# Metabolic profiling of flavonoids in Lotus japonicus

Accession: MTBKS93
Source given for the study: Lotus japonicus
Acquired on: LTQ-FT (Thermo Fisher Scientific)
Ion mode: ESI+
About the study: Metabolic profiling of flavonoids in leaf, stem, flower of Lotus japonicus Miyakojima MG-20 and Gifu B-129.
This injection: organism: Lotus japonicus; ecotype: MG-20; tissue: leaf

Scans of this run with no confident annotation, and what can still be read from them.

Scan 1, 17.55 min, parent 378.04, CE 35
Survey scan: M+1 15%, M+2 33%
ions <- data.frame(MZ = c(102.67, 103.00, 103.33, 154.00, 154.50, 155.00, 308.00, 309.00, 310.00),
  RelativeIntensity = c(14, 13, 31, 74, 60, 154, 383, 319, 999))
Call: Ion formula probably C15H17Cl3N3O2+. The selected precursor is its M+2 isotope peak.

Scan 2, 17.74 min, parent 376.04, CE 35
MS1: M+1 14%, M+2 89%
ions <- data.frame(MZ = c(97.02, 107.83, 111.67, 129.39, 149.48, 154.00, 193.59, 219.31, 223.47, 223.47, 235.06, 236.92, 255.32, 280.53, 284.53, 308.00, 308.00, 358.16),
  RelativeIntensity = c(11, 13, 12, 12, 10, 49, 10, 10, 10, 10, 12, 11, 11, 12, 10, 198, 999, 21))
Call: C15H16Cl3N3O2, seen as [M+H]+; assigned to Prochloraz, CCCN(CCOc1c(Cl)cc(Cl)cc1Cl)C(=O)n1ccnc1. This scan alone may not settle the call. (p = 0.91).
Structure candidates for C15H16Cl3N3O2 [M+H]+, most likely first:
  Prochloraz, CCCN(CCOc1c(Cl)cc(Cl)cc1Cl)C(=O)n1ccnc1 0.91
  something else 0.09

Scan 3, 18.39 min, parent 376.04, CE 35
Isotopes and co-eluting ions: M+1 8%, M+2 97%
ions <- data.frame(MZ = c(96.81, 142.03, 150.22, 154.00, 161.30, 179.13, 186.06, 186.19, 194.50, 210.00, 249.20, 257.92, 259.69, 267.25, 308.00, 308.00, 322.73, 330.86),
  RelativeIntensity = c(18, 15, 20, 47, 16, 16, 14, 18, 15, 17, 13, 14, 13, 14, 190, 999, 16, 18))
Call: Ion formula probably C15H17Cl3N3O2+. This spectrum alone may not be enough to confirm it. (p = 0.66).
Structure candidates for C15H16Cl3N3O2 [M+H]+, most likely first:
  Prochloraz, CCCN(CCOc1c(Cl)cc(Cl)cc1Cl)C(=O)n1ccnc1 0.46
  something else 0.54

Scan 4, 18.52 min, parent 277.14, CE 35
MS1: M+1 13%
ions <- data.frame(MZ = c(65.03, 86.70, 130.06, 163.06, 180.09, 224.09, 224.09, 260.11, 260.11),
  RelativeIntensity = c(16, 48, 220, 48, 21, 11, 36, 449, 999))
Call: Ion formula C11H21N2O6+; adduct and structure open. This scan alone may not settle the call. (p = 0.96)

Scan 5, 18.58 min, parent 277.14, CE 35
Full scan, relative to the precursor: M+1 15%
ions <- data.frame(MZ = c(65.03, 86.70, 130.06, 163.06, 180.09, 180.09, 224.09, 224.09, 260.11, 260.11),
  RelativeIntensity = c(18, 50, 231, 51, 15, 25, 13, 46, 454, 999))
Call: Ion formula C11H21N2O6+; adduct and structure open. This scan alone may not settle the call. (p = 0.96)

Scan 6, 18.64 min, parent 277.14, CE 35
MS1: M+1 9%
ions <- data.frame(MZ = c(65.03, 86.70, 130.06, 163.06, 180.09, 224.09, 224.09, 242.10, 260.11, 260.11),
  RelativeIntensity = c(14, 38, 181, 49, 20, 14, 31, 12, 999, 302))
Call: Ion formula C11H21N2O6+; adduct and structure open. This scan alone may not settle the call. (p = 0.96)

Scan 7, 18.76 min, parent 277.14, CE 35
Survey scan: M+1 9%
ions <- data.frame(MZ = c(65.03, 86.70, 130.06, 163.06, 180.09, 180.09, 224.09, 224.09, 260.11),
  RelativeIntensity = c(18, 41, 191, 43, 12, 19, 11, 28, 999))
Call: Ion formula C11H21N2O6+; adduct and structure open. This scan alone may not settle the call. (p = 0.96)

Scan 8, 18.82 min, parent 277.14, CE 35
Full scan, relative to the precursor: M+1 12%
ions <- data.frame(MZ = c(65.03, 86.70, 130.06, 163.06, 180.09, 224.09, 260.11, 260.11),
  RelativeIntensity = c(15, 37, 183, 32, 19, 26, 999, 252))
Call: Ion formula C11H21N2O6+; adduct and structure open. This scan alone may not settle the call. (p = 0.96)

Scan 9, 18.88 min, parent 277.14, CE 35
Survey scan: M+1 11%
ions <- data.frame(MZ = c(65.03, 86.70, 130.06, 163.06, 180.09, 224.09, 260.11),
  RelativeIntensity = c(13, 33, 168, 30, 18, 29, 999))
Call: Ion formula C11H21N2O6+; adduct and structure open. This scan alone may not settle the call. (p = 0.96)

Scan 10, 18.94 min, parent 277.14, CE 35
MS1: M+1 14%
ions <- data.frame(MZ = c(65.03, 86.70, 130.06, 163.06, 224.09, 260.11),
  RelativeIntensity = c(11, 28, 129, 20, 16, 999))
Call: Ion formula C11H21N2O6+; adduct and structure open. This scan alone may not settle the call. (p = 0.96)

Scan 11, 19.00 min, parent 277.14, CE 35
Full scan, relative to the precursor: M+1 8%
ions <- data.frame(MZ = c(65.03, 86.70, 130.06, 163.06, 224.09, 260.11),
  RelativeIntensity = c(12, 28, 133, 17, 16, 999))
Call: Ion formula C11H21N2O6+; adduct and structure open. This scan alone may not settle the call. (p = 0.96)

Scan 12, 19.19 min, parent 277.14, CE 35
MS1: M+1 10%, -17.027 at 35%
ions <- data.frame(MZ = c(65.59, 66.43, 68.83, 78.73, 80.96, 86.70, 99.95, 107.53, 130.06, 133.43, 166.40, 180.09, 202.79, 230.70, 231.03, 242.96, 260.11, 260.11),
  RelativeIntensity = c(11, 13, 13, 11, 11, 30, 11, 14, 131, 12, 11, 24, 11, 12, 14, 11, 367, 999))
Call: Ion formula C11H21N2O6+; adduct and structure open. This scan alone may not settle the call. (p = 0.96)

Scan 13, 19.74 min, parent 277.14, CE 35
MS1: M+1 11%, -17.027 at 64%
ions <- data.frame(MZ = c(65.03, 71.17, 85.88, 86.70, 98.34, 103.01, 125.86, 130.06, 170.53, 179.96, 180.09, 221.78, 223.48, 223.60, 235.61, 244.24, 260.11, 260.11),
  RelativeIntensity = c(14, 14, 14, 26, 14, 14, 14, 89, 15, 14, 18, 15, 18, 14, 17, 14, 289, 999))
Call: Ion formula C11H21N2O6+; adduct and structure open. This scan alone may not settle the call. (p = 0.96)

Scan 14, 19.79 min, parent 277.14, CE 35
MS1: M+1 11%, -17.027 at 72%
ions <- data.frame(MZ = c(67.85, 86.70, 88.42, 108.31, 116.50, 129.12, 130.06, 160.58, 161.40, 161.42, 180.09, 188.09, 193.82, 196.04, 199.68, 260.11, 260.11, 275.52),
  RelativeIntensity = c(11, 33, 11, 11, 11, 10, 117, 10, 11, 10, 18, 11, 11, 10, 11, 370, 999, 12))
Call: Ion formula C11H21N2O6+; adduct and structure open. This scan alone may not settle the call. (p = 0.96)

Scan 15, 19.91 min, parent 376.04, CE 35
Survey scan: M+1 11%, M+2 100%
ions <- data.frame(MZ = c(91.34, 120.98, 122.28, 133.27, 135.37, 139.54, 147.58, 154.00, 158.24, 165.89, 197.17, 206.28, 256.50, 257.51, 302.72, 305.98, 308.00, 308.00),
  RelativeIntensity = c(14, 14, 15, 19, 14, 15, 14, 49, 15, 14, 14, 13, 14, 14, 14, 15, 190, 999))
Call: Ion formula probably C15H17Cl3N3O2+. This spectrum alone may not be enough to confirm it. (p = 0.53).
Structure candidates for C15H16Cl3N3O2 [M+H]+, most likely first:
  Prochloraz, CCCN(CCOc1c(Cl)cc(Cl)cc1Cl)C(=O)n1ccnc1 0.33
  something else 0.67

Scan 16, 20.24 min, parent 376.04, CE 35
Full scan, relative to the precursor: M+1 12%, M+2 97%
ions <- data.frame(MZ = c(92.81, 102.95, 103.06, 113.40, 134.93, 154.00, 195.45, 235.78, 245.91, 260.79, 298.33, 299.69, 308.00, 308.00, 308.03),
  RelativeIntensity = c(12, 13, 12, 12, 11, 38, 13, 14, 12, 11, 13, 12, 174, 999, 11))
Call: Ion formula probably C15H17Cl3N3O2+. This spectrum alone may not be enough to confirm it. (p = 0.56).
Structure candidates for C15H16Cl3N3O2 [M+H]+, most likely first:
  Prochloraz, CCCN(CCOc1c(Cl)cc(Cl)cc1Cl)C(=O)n1ccnc1 0.40
  something else 0.60

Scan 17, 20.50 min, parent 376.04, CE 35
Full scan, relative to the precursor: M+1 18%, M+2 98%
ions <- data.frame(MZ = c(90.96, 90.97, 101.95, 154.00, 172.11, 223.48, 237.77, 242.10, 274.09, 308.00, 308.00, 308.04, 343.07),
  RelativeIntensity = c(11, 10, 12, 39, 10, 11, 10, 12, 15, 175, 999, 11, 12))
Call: [M+H]+ of C15H16Cl3N3O2; a weak lead is Prochloraz, CCCN(CCOc1c(Cl)cc(Cl)cc1Cl)C(=O)n1ccnc1 or something close to it. This spectrum alone may not be enough to confirm it. (p = 0.52).
Structure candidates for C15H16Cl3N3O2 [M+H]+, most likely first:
  Prochloraz, CCCN(CCOc1c(Cl)cc(Cl)cc1Cl)C(=O)n1ccnc1 0.40
  something else 0.60

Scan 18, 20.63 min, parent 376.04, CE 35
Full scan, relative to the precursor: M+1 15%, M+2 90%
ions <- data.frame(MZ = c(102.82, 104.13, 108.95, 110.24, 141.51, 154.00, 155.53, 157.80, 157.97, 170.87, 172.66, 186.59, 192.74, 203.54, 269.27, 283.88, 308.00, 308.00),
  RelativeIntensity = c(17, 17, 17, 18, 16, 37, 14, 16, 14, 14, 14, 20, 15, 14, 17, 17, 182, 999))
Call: Ion formula probably C15H17Cl3N3O2+. This spectrum alone may not be enough to confirm it. (p = 0.66).
Structure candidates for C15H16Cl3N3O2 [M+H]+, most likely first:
  Prochloraz, CCCN(CCOc1c(Cl)cc(Cl)cc1Cl)C(=O)n1ccnc1 0.46
  something else 0.54

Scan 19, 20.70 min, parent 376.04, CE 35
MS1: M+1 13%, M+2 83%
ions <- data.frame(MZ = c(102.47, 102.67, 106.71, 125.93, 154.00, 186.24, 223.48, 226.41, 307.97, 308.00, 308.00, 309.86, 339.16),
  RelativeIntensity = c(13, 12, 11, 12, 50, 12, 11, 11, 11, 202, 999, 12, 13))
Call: C15H16Cl3N3O2, seen as [M+H]+; assigned to Prochloraz, CCCN(CCOc1c(Cl)cc(Cl)cc1Cl)C(=O)n1ccnc1. This scan alone may not settle the call. (p = 0.91).
Structure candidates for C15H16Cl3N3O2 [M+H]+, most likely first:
  Prochloraz, CCCN(CCOc1c(Cl)cc(Cl)cc1Cl)C(=O)n1ccnc1 0.91
  something else 0.09

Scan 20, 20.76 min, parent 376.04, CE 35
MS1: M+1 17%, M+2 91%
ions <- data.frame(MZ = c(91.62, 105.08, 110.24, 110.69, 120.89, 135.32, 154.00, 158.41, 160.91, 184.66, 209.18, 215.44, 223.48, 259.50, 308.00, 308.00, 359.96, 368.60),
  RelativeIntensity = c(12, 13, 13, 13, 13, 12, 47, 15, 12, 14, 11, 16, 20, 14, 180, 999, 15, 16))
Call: C15H16Cl3N3O2, seen as [M+H]+; assigned to Prochloraz, CCCN(CCOc1c(Cl)cc(Cl)cc1Cl)C(=O)n1ccnc1. This scan alone may not settle the call. (p = 0.91).
Structure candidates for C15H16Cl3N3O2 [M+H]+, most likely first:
  Prochloraz, CCCN(CCOc1c(Cl)cc(Cl)cc1Cl)C(=O)n1ccnc1 0.91
  something else 0.09

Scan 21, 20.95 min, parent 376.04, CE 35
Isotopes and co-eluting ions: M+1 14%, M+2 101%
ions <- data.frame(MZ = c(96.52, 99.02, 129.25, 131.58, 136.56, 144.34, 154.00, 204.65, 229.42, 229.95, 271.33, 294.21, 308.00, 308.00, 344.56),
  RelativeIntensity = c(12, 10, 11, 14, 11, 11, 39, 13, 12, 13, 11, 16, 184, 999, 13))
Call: C15H16Cl3N3O2, seen as [M+H]+; assigned to Prochloraz, CCCN(CCOc1c(Cl)cc(Cl)cc1Cl)C(=O)n1ccnc1. This scan alone may not settle the call. (p = 0.91).
Structure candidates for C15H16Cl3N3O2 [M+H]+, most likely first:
  Prochloraz, CCCN(CCOc1c(Cl)cc(Cl)cc1Cl)C(=O)n1ccnc1 0.91
  something else 0.09

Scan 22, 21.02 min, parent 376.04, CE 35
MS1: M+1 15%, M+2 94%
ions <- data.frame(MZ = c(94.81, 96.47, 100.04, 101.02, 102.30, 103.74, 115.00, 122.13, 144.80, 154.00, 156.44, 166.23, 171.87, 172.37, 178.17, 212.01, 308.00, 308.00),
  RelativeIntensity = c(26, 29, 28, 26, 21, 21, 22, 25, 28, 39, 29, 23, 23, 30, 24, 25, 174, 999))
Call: C15H16Cl3N3O2, seen as [M+H]+; assigned to Prochloraz, CCCN(CCOc1c(Cl)cc(Cl)cc1Cl)C(=O)n1ccnc1. This scan alone may not settle the call. (p = 0.91).
Structure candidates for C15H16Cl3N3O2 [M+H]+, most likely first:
  Prochloraz, CCCN(CCOc1c(Cl)cc(Cl)cc1Cl)C(=O)n1ccnc1 0.91
  something else 0.09

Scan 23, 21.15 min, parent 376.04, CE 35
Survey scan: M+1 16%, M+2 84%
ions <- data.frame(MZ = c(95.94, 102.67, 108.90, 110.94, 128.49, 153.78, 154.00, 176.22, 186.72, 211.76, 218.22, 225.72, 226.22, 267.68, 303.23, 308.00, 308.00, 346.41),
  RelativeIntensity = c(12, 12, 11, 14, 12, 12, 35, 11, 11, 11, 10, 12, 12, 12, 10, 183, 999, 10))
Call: C15H16Cl3N3O2, seen as [M+H]+; assigned to Prochloraz, CCCN(CCOc1c(Cl)cc(Cl)cc1Cl)C(=O)n1ccnc1. This scan alone may not settle the call. (p = 0.91).
Structure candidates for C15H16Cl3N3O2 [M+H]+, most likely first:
  Prochloraz, CCCN(CCOc1c(Cl)cc(Cl)cc1Cl)C(=O)n1ccnc1 0.91
  something else 0.09

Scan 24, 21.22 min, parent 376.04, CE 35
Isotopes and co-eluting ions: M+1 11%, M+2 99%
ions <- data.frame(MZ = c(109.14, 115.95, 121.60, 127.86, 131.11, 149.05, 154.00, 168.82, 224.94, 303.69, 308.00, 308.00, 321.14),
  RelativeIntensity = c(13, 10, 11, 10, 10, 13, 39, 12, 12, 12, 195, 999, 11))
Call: C15H16Cl3N3O2, seen as [M+H]+; assigned to Prochloraz, CCCN(CCOc1c(Cl)cc(Cl)cc1Cl)C(=O)n1ccnc1. This scan alone may not settle the call. (p = 0.91).
Structure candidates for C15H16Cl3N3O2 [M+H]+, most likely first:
  Prochloraz, CCCN(CCOc1c(Cl)cc(Cl)cc1Cl)C(=O)n1ccnc1 0.91
  something else 0.09

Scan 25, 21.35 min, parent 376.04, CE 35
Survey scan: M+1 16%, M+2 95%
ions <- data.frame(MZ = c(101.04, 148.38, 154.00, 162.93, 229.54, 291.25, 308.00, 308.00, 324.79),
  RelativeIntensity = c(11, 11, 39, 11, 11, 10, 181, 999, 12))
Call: C15H16Cl3N3O2, seen as [M+H]+; assigned to Prochloraz, CCCN(CCOc1c(Cl)cc(Cl)cc1Cl)C(=O)n1ccnc1. This scan alone may not settle the call. (p = 0.91).
Structure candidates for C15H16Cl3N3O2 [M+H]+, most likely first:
  Prochloraz, CCCN(CCOc1c(Cl)cc(Cl)cc1Cl)C(=O)n1ccnc1 0.91
  something else 0.09
